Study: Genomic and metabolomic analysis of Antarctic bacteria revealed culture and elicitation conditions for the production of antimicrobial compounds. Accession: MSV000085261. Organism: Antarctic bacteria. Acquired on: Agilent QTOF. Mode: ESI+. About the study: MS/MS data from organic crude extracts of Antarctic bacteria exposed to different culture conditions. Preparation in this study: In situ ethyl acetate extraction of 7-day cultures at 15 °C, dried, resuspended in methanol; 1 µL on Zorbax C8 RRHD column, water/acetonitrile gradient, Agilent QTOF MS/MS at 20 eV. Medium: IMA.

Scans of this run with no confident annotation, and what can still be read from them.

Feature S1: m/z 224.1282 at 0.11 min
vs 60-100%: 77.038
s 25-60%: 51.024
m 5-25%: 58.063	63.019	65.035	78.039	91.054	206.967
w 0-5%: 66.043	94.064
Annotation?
Composition C12H18NO3+; not identified further. This scan alone may not settle the call. Estimated probability 0.95.
Fragment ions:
51.024: C4H3+
77.038: C6H5+
91.054: C7H7+
94.064: C6H8N+

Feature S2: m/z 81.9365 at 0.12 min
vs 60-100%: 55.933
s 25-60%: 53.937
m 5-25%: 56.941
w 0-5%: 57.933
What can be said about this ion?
Reads as inorganic or metal-containing ion. Estimated probability 0.80.

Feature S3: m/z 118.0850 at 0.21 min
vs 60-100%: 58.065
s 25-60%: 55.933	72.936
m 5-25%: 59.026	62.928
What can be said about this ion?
Ion formula probably C5H12NO2+. Some main peaks are unassigned, so the spectrum may be mixed.

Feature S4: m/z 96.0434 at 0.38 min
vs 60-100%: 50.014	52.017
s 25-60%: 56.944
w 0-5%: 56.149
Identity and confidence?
Ion C5H6NO+, likely [M+H]+ of C5H5NO; structure open. Estimated probability 0.75.
Possible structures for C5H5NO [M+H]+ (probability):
2-Pyridone, O=c1cccc[nH]1 (0.33)
pyran-4-imine, N=c1ccocc1 (0.07)
4-Pyridinol, O=c1cc[nH]cc1 (0.05)
3-hydroxypyridine, Oc1cccnc1 (0.04)
something else (0.51)
Fragment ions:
52.017: C3H2N+

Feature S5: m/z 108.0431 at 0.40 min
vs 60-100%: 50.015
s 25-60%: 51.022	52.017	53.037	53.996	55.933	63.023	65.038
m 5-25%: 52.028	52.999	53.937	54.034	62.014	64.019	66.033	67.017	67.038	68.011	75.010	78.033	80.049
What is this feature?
Ion C6H6NO+, likely [M+H]+ of C6H5NO; structure open. Estimated probability 0.89.
Fragment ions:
51.022: C4H3+
53.037: C4H5+
53.996: C2NO+
54.034: C3H4N+
63.023: C5H3+
64.019: C4H2N+
65.038: C5H5+
66.033: C4H4N+
67.017: C4H3O+
68.011: C3H2NO+
78.033: C5H4N+
80.049: C5H6N+

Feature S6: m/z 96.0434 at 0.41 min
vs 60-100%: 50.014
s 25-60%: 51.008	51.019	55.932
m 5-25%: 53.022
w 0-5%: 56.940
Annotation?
Composition C5H6NO+; not identified further. This scan alone may not settle the call. Some main peaks are unassigned, so the spectrum may be mixed.

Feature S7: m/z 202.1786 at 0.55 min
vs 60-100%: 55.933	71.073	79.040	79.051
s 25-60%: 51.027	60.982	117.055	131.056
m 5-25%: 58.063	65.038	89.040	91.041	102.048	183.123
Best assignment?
Ion formula probably C11H24NO2+. This scan alone may not settle the call. Some main peaks are unassigned, so the spectrum may be mixed.

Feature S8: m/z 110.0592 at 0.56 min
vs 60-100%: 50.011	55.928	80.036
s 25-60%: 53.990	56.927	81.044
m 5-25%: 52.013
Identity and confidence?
Composition C6H8NO+; not identified further. This scan alone may not settle the call. Some main peaks are unassigned, so the spectrum may be mixed.

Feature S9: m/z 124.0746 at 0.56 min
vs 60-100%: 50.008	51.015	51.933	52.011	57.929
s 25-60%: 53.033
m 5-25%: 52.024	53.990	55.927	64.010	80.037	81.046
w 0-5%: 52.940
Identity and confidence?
Composition C7H10NO+; not identified further. This scan alone may not settle the call. Some main peaks are unassigned, so the spectrum may be mixed.

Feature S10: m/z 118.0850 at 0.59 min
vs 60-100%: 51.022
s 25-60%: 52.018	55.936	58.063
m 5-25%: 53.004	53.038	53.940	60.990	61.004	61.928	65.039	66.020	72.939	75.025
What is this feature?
Ion formula probably C5H12NO2+. Some main peaks are unassigned, so the spectrum may be mixed.

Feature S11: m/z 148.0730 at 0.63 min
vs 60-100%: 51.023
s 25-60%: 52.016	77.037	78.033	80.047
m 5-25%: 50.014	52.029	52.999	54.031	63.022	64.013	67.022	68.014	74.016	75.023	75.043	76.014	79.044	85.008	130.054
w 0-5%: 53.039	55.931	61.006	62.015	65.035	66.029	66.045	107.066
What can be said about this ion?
Small ions: 75.043 C3H7O2+, 68.014 C3H2NO+, 51.023 C4H3+.

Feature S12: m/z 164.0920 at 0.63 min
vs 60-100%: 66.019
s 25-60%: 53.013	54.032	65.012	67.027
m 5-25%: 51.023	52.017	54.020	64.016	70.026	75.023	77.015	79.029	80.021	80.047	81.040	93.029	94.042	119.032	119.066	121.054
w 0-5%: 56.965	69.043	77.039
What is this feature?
[M+H]+ of C7H9N5; best candidate, uncertain: 6-dimethylaminopurine, CN(C)c1ncnc2nc[nH]c12. Estimated probability 0.56.
Possible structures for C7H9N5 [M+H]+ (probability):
6-dimethylaminopurine, CN(C)c1ncnc2nc[nH]c12 (0.56)
something else (0.44)
Fragment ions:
51.023: C4H3+
52.017: C3H2N+
53.013: C2HN2+
64.016: C4H2N+
65.012: C3HN2+
69.043: C3H5N2+
79.029: C4H3N2+

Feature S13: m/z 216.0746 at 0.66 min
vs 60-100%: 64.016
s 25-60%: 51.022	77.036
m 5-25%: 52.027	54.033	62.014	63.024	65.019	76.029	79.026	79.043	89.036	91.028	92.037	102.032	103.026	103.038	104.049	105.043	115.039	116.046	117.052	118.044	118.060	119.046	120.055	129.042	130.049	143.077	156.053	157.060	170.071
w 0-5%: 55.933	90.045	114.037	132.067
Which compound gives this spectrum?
Ion C11H10N3O2+, likely [M+H]+ of C11H9N3O2; structure open. This scan alone may not settle the call. Estimated probability 0.78.
Fragment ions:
51.022: C4H3+
54.033: C3H4N+
63.024: C5H3+
64.016: C4H2N+
91.028: C5H3N2+
102.032: C7H4N+
104.049: C7H6N+
105.043: C6H5N2+
116.046: C3H6N3O2+
120.055: C6H6N3+
170.071: C10H8N3+

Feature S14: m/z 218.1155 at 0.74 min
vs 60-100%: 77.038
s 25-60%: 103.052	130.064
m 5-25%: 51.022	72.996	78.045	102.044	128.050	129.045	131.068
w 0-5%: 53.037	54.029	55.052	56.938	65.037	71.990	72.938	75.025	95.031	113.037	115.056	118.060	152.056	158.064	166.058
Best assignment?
Ion C13H16NO2+, likely [M+H]+ of C13H15NO2; structure open. Likely class: Indoles and derivatives. Estimated probability 0.74.
Fragment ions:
51.022: C4H3+
77.038: C6H5+
128.050: C9H6N+
130.064: C9H8N+

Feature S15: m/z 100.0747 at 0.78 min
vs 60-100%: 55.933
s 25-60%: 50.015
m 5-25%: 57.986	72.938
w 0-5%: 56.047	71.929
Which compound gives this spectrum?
Ion formula probably C5H10NO+. Some main peaks are unassigned, so the spectrum may be mixed.
